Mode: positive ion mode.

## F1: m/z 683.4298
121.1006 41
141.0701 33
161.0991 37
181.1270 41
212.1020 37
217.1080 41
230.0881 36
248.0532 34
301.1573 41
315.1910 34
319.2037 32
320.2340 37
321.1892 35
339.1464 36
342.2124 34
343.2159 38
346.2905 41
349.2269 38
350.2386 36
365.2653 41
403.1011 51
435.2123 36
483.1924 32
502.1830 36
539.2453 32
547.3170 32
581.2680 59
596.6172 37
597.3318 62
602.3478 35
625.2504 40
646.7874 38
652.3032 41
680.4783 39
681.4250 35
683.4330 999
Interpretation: Ion formula probably C35H64NaO11+. Another ion of the same compound would help confirm this. RT = 6.2 min

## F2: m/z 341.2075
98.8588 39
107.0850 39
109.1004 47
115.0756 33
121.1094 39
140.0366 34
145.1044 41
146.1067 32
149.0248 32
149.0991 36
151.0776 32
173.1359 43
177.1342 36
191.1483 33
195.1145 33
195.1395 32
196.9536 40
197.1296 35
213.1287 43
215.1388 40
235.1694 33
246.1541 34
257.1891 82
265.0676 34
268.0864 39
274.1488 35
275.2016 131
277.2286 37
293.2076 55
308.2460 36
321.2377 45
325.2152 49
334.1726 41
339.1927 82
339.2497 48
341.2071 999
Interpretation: Ion formula probably C20H30NaO3+. Another ion of the same compound would help confirm this. RT = 5.9 min

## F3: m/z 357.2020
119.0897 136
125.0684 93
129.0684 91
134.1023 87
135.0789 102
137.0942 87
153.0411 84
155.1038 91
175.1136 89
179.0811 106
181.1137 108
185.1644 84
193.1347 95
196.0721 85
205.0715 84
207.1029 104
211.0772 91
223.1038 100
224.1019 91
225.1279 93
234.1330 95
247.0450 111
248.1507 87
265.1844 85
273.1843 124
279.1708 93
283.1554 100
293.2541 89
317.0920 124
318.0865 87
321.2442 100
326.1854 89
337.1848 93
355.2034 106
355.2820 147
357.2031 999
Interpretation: Ion formula probably C20H30NaO4+. Another ion of the same compound would help confirm this. RT = 4.2 min

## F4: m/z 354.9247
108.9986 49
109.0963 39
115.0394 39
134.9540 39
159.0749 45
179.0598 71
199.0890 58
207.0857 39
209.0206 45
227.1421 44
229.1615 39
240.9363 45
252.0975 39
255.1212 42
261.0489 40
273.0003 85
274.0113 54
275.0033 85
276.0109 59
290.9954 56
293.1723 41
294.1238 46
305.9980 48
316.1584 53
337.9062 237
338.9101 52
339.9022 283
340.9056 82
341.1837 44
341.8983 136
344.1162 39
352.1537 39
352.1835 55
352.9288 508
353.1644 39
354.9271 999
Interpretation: Reads as inorganic or metal-containing ion. This scan alone may not settle the call. Estimated probability 0.71. RT = 2.8 min

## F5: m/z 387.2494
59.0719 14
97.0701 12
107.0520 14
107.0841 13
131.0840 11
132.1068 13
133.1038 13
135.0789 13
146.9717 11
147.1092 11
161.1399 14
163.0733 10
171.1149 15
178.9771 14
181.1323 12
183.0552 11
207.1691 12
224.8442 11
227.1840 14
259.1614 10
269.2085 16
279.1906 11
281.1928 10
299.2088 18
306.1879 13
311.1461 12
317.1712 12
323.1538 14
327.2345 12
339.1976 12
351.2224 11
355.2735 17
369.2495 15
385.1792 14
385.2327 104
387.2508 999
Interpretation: Ion formula C22H36NaO4+; adduct and structure open. This scan alone may not settle the call. RT = 5.4 min

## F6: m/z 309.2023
115.0756 78 C6H11O2+
116.0641 92
119.0854 76 C9H11+
121.0638 260
132.0886 81
133.0694 143
149.0918 84 C8H14NaO+
153.0927 87 C9H13O2+
162.0507 81
165.0533 179
171.0421 86
189.1668 81
190.1069 81
194.1274 190
195.1240 95
205.0800 90
205.1256 81
209.1189 115
211.9861 79
235.1291 999 C12H20NaO3+ (C4H10O lost)
235.1698 112 C15H23O2+ (CH7NaO2 lost)
236.1343 159
243.1781 90
249.1515 89
264.2059 86
267.1227 79
275.2048 120
280.0959 82
287.1290 82
290.1929 107
291.1938 177 C16H28NaO3+ (H2O lost)
293.2108 190
294.2180 93
307.1734 132
307.2251 100
309.2014 699 precursor
Interpretation: Ion formula probably C16H30NaO4+. This scan alone may not settle the call. Estimated probability 0.65. RT = 4.6 min

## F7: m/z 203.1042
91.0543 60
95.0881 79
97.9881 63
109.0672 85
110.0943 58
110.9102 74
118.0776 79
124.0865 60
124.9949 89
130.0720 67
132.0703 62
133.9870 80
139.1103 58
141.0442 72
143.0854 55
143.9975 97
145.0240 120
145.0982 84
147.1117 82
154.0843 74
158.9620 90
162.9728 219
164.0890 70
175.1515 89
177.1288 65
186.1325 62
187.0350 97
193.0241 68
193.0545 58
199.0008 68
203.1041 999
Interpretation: Ion formula probably C11H16NaO2+. Another ion of the same compound would help confirm this. RT = 3.2 min

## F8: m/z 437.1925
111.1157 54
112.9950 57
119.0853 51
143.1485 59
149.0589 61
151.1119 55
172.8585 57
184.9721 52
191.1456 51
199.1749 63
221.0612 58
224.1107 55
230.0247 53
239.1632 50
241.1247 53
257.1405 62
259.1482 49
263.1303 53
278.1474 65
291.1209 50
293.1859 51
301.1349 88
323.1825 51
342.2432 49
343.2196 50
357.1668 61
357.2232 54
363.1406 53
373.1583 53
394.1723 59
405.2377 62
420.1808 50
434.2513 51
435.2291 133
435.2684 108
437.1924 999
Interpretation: Ion formula probably C24H30NaO6+. Another ion of the same compound would help confirm this. RT = 3.7 min

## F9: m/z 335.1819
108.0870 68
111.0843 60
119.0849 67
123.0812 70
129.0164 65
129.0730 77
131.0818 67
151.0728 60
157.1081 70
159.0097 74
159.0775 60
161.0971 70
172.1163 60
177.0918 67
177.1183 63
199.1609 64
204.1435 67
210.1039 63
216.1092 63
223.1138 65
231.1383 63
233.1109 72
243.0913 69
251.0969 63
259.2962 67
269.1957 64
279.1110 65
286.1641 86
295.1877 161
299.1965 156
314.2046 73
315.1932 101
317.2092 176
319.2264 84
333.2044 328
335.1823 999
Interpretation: Ion formula probably C15H31N2O2S2+. This spectrum alone may not be enough to confirm it. RT = 3.8 min

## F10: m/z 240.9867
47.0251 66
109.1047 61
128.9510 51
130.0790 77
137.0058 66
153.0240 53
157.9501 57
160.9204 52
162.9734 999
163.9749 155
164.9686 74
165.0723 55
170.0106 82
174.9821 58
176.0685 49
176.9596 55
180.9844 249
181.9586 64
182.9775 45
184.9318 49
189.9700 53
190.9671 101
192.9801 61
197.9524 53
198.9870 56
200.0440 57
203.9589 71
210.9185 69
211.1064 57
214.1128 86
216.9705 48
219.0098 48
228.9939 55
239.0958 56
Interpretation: Reads as inorganic or metal-containing ion. This scan alone may not settle the call. Estimated probability 0.74. RT = 1.0 min

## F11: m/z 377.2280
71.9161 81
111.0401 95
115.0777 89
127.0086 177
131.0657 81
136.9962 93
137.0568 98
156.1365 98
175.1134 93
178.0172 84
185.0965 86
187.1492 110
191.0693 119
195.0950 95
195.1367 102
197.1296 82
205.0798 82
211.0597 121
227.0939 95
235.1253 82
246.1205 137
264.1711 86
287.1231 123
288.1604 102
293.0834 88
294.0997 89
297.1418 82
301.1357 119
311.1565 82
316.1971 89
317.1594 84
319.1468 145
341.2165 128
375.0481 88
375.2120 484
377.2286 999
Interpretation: Ion formula probably C20H34NaO5+. Another ion of the same compound would help confirm this. RT = 3.7 min

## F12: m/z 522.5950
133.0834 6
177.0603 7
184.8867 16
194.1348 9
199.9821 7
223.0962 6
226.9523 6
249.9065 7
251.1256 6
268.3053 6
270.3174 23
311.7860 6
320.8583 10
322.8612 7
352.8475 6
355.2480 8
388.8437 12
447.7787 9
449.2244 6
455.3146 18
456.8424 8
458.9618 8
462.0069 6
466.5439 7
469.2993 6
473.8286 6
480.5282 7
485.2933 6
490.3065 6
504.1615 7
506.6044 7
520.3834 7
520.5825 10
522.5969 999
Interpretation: Ion formula probably C36H76N+. RT = 1.0 min

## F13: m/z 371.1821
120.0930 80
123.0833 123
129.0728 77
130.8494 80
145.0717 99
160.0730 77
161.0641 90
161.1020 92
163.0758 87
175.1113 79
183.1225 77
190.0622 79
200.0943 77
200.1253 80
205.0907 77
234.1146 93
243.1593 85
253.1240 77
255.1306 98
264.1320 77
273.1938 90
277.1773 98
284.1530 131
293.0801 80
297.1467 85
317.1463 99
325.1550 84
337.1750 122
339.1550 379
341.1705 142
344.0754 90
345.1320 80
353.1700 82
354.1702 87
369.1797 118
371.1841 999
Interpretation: Ion formula probably C20H28NaO5+. This scan alone may not settle the call. RT = 3.1 min

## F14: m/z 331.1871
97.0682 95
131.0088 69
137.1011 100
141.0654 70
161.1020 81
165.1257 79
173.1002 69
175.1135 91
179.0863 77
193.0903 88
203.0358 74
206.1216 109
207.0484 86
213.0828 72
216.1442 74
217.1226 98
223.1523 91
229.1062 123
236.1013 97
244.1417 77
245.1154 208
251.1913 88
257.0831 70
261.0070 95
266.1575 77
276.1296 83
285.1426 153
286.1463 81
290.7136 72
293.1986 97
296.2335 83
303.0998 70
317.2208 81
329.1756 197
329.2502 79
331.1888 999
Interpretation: Ion formula probably C18H28NaO4+. This scan alone may not settle the call. RT = 4.3 min

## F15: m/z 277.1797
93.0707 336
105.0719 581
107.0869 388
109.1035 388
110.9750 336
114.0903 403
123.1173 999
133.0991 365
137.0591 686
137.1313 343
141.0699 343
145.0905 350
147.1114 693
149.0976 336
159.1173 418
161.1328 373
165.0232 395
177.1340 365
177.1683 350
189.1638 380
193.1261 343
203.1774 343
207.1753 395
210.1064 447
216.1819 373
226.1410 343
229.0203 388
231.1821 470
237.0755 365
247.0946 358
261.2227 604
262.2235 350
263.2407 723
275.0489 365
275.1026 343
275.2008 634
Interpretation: Ion formula probably C17H25O3+. This spectrum alone may not be enough to confirm it. Some main peaks are unassigned, so the spectrum may be mixed. RT = 5.2 min

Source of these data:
Sample origin: Cyanobacteria
Mass spectrometer: maXis
Preparation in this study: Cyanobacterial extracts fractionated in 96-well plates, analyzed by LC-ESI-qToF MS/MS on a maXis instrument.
Sample metadata: method: LC-ESI-qToF MS/MS, maXis
Study: Cyanobacteria
Repository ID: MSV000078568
